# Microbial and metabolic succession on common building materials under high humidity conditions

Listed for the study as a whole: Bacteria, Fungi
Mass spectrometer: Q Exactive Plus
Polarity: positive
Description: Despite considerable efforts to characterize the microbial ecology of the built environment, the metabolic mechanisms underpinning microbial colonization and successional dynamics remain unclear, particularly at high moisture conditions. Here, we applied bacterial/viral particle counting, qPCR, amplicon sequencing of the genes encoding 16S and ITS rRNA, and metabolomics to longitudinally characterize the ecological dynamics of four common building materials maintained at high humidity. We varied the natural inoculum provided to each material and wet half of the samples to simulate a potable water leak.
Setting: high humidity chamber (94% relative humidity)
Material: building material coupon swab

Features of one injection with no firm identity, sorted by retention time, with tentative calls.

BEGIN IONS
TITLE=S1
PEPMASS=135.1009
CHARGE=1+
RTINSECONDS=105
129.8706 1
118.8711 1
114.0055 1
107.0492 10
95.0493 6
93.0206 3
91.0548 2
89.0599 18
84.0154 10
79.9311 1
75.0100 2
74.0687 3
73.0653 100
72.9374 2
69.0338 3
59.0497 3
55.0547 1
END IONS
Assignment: [M+H]+ of C6H14O3, probably 2-(2-Ethoxyethoxy)ethanol, CCOCCOCCO. Class: Organooxygen compounds. A better scan would help confirm this.
Structure candidates for C6H14O3 [M+H]+, most likely first: 2-(2-Ethoxyethoxy)ethanol, CCOCCOCCO 73% | something else 27%
Fragment ions: 89.0599: C4H9O2+ loss of C2H6O | 73.0653: C4H9O+ from *CCOCC

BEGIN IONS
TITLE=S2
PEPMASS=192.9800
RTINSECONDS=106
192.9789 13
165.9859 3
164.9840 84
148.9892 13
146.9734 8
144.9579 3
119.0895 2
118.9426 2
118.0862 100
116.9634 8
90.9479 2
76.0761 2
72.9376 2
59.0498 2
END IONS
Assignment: Likely iron adduct ion: FeC4H9O5+.

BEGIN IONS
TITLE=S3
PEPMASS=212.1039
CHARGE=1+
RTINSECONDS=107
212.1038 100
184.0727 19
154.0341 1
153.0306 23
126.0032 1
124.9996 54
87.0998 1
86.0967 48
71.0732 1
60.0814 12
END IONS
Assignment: [M]+ of C7H19NO4P, probably 2-[ethoxy(hydroxy)phosphoryl]oxyethyl-trimethylazanium, CCOP(=O)(O)OCC[N+](C)(C)C.
Structure candidates for C7H19NO4P [M]+, most likely first: 2-[ethoxy(hydroxy)phosphoryl]oxyethyl-trimethylazanium, CCOP(=O)(O)OCC[N+](C)(C)C 79% | something else 21%
Fragment ions: 212.1038: precursor | 184.0727: C5H15NO4P+ phosphocholine head group | 153.0306: C4H10O4P+ from *CCOP(=O)(O)OCC | 124.9996: C2H6O4P+ loss of C5H13N | 86.0967: C5H12N+ | 60.0814: C3H10N+ protonated trimethylamine

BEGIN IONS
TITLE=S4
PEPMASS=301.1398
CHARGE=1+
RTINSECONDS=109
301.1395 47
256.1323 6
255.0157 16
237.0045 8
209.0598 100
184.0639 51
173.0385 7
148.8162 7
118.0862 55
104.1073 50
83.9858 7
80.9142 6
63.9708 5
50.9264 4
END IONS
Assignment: Ion formula C16H22NaO4+; adduct and structure open. This ion alone may not settle the call. Some main peaks are unassigned, so the spectrum may be mixed.

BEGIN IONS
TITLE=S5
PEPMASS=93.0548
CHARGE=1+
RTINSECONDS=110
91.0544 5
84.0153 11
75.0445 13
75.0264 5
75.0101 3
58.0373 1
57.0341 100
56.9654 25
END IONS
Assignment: [M+H]+ of C3H8O3; best candidate, uncertain: Glycerol, OCC(O)CO. Class: Organooxygen compounds. A better scan would help confirm this.
Structure candidates for C3H8O3 [M+H]+, most likely first: Glycerol, OCC(O)CO 56% | propane-1,1,2-triol, CC(O)C(O)O 7% | propane-1,2,2-triol, CC(O)(O)CO 3% | something else 34%
Fragment ions: 75.0445: C3H7O2+ loss of H2O | 57.0341: C3H5O+ loss of 2 H2O

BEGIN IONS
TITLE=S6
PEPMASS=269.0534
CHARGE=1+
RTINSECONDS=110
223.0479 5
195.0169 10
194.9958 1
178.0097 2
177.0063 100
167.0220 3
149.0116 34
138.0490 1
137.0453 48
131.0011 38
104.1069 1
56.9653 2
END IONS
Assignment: Likely metal adduct ion. A better scan would help confirm this.

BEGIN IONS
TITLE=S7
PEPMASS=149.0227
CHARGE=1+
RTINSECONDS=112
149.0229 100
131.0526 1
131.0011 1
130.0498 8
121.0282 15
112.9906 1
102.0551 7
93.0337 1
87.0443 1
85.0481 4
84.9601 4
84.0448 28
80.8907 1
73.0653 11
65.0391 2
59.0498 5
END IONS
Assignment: Best ion formula, uncertain: C8H5O3+.

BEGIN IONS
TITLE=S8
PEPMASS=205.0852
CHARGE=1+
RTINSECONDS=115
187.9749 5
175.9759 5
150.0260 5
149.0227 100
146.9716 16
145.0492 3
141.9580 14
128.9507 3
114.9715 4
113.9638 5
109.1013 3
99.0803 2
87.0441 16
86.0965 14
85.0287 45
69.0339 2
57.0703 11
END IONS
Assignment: Neutral losses: C4H8 to 149.0227. By mass alone: 87.0441 C4H7O2+, 86.0965 C5H12N+, 85.0287 C4H5O2+, 57.0703 C4H9+. No confident formula. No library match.

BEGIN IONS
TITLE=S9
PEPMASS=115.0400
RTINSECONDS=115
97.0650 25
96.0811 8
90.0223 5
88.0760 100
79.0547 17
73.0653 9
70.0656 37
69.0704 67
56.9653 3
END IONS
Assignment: No confident formula. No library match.

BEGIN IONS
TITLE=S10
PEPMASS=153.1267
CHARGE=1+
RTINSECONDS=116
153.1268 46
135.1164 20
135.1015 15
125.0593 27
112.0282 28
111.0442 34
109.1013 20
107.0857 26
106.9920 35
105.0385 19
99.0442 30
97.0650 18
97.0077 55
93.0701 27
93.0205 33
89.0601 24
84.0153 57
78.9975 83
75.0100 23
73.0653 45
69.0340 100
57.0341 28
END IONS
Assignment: Ion formula C10H17O+; adduct and structure open. A better scan would help confirm this. Some main peaks are unassigned, so the spectrum may be mixed.

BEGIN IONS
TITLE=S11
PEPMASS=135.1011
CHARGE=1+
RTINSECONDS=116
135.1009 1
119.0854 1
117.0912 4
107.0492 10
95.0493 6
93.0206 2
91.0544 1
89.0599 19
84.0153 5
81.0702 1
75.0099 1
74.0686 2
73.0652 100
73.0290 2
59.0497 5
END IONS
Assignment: [M+H]+ of C6H14O3, probably 2-(2-Ethoxyethoxy)ethanol, CCOCCOCCO. Class: Organooxygen compounds.
Structure candidates for C6H14O3 [M+H]+, most likely first: 2-(2-Ethoxyethoxy)ethanol, CCOCCOCCO 80% | something else 20%
Fragment ions: 135.1009: precursor | 117.0912: C6H13O2+ loss of H2O | 89.0599: C4H9O2+ loss of C2H6O | 73.0652: C4H9O+ from *CCOCC | 59.0497: C3H7O+ loss of C3H8O2

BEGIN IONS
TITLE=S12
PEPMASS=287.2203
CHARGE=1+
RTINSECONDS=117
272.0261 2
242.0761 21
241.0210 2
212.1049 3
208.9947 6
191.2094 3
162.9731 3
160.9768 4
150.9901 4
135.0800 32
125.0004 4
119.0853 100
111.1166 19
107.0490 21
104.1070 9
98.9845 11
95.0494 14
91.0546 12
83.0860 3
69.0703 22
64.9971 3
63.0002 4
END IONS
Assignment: [M+H]+ of C16H30O4, probably 2,2,4-Trimethyl-1,3-pentadienol diisobutyrate, CC(C)C(=O)OCC(C)(C)C(OC(=O)C(C)C)C(C)C.
Structure candidates for C16H30O4 [M+H]+, most likely first: 2,2,4-Trimethyl-1,3-pentadienol diisobutyrate, CC(C)C(=O)OCC(C)(C)C(OC(=O)C(C)C)C(C)C 79% | something else 21%
Fragment ions: 135.0800: C9H11O+ | 119.0853: C9H11+ | 111.1166: C8H15+ | 107.0490: C7H7O+ | 95.0494: C6H7O+ | 91.0546: C7H7+ | 69.0703: C5H9+

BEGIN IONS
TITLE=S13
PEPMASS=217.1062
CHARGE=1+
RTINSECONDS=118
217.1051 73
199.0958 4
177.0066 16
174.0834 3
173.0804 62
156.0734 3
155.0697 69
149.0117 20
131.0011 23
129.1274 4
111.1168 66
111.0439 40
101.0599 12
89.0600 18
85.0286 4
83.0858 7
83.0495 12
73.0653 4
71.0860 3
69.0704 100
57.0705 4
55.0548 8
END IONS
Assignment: C10H17O5+; most likely C10H16O5 as [M+H]+. No structure assigned.
Structure candidates, most likely first: Lactone G (AA-DEG), O=C1CCCCC(=O)OCCOCCO1 as [M+H]+ 30% | bis(2-hydroxyethyl) hexanedioate, O=C(CCCCC(=O)OCCO)OCCO as [M+H-H2O]+ 10% | 6-[2-(2-hydroxyethoxy)ethoxy]-6-oxohexanoic acid, O=C(O)CCCCC(=O)OCCOCCO as [M+H-H2O]+ 3% | something else 57%
Fragment ions: 217.1051: precursor | 199.0958: C10H15O4+ loss of H2O | 173.0804: C8H13O4+ loss of C2H4O | 155.0697: C8H11O3+ loss of C2H6O2 | 111.1168: C8H15+ | 111.0439: C6H7O2+ | 101.0599: C5H9O2+ | 89.0600: C4H9O2+ | 83.0858: C6H11+ | 83.0495: C5H7O+ | 73.0653: C4H9O+ | 69.0704: C5H9+ | 55.0548: C4H7+

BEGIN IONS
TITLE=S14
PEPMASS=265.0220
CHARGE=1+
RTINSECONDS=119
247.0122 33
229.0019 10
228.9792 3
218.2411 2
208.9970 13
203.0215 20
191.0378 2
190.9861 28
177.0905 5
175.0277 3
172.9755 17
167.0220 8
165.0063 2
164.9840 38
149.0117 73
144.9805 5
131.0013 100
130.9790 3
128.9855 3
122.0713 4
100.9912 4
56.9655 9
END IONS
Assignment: Likely metal adduct ion.

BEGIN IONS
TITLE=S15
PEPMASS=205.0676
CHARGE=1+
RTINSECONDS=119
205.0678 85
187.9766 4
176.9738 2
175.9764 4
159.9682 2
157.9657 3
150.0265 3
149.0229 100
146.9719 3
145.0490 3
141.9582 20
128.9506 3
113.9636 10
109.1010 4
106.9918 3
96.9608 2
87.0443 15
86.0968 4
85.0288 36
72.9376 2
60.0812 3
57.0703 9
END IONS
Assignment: Best ion formula, uncertain: C6H14NaO6+.

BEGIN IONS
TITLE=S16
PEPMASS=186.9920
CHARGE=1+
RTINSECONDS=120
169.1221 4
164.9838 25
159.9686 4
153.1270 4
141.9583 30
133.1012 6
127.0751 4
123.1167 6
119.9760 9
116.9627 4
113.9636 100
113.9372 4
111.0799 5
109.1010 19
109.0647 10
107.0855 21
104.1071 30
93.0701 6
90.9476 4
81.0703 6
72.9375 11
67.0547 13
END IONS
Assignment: Likely iron adduct ion: FeC5H9NO3+.

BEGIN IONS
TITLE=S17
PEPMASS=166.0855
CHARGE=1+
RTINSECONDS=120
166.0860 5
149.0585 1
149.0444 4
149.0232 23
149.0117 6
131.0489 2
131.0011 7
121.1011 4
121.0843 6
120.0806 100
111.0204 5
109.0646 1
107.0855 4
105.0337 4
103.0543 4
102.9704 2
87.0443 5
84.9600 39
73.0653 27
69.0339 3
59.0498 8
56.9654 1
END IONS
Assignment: [M+H]+ of C9H11NO2, probably Phenylalanine, NC(Cc1ccccc1)C(=O)O.
Structure candidates for C9H11NO2 [M+H]+, most likely first: Phenylalanine, NC(Cc1ccccc1)C(=O)O 86% | something else 14%
Fragment ions: 166.0860: precursor | 120.0806: C8H10N+ phenylalanine immonium | 87.0443: C4H7O2+ loss of C5H5N | 73.0653: C4H9O+ loss of C5H3NO | 59.0498: C3H7O+

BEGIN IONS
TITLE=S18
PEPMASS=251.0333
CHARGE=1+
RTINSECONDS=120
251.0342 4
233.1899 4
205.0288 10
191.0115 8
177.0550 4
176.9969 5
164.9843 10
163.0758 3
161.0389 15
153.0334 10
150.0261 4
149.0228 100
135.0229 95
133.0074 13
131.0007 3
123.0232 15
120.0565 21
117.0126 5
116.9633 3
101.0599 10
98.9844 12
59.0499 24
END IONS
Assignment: Neutral losses: CH2O2 to 205.0288. By mass alone: 101.0599 C5H9O2+, 59.0499 C3H7O+. No confident formula. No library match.

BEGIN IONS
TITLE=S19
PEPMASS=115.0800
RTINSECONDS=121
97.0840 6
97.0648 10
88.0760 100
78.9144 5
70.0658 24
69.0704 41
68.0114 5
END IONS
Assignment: No confident formula. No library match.

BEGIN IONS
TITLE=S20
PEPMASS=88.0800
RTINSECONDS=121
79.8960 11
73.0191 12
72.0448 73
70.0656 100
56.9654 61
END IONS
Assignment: No confident formula. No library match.

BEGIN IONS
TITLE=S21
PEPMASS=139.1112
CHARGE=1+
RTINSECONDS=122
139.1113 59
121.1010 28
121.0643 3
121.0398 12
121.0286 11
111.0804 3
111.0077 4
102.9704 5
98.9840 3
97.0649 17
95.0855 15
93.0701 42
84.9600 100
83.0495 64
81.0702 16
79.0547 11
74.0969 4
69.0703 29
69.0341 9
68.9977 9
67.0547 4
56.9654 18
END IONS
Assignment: Ion formula C9H15O+; adduct and structure open.
Structure candidates for C9H14O [M+H]+, most likely first: Trans,cis-2,6-Nonadienal, CCC=CCCC=CC=O 14% | 7-methyloct-6-en-1-yn-3-ol, C#CC(O)CCC=C(C)C 5% | CC(C)C1C=CC(=O)CC1 5% | something else 76%
Fragment ions: 139.1113: precursor | 121.1010: C9H13+ loss of H2O | 97.0649: C6H9O+ loss of C3H6 | 95.0855: C7H11+ loss of C2H4O | 93.0701: C7H9+ loss of C2H6O | 83.0495: C5H7O+ loss of C4H8 | 81.0702: C6H9+ loss of C3H6O | 79.0547: C6H7+ loss of C3H8O | 69.0703: C5H9+ loss of C4H6O | 69.0341: C4H5O+ loss of C5H10

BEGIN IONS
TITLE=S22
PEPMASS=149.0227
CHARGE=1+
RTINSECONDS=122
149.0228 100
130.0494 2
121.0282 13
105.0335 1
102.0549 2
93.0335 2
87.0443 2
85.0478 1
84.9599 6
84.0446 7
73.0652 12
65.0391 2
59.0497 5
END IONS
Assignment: Best ion formula, uncertain: C8H5O3+.
